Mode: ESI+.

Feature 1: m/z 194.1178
194.1177 (100, C11H16NO2+ precursor), 135.0441 (51, C8H7O2+ (C3H9N lost)), 135.1169 (34, C10H15+ (CHNO2 lost)), 58.0655 (17, C3H8N+ (C8H8O2 lost)), 89.0597 (16), 93.0698 (7, C7H9+ (C4H7NO2 lost)), 136.0474 (5), 152.1182 (5), 136.0873 (5), 107.0856 (5, C8H11+ (C3H5NO2 lost))
-> Best ion formula, uncertain: C11H16NO2+. This scan alone may not settle the call. RT = 8.2 min.
Chance of each structure: (3-carboxyphenyl)methyl-trimethylazanium, C[N+](C)(C)Cc1cccc(C(=O)O)c1 as [M]+: 0.24; (4-carboxyphenyl)methyl-trimethylazanium, C[N+](C)(C)Cc1ccc(C(=O)O)cc1 as [M]+: 0.13; 1,3-Benzodioxolylbutanamine, CCC(N)Cc1ccc2c(c1)OCO2 as [M+H]+: 0.05; other: 0.58

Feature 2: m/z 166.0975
124.0870 (100, C6H10N3+ (C2H2O lost)), 125.0823 (78), 166.0975 (29, C8H12N3O+ precursor), 83.0604 (11, C4H7N2+ (C4H5NO lost)), 148.0870 (7, C8H10N3+ (H2O lost)), 59.0607 (5, C2H7N2+ (C6H5NO lost)), 122.0713 (5, C6H8N3+ (C2H4O lost)), 107.0604 (5, C6H7N2+ (C2H5NO lost)), 150.1025 (5), 109.0760 (5, C6H9N2+ (C2H3NO lost))
-> Ion C8H12N3O+, likely [M+H]+ of C8H11N3O; structure open. RT = 8.2 min.
Chance of each structure for C8H11N3O [M+H]+: N-(2,5-dimethylpyrimidin-4-yl)acetamide, CC(=O)Nc1nc(C)ncc1C (in silico): 0.09; CC(=O)Nc1cnc(C)nc1C (in silico): 0.04; CC(=O)Nc1nc(C)cnc1C (in silico): 0.04; other: 0.83

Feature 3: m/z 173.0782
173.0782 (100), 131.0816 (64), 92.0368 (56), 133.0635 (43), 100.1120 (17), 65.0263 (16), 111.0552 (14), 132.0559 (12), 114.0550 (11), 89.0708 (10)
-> Best ion formula, uncertain: C6H14NaO4+. This spectrum alone may not be enough to confirm it. Some main peaks are unassigned, so the spectrum may be mixed. RT = 8.2 min

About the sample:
Species: Mus sp.
MS platform: Q Exactive
Material: small intestine lumen contents
Project: Mice GI lumen contents
Keywords: Metabolomics, Mice, Mice GI contents
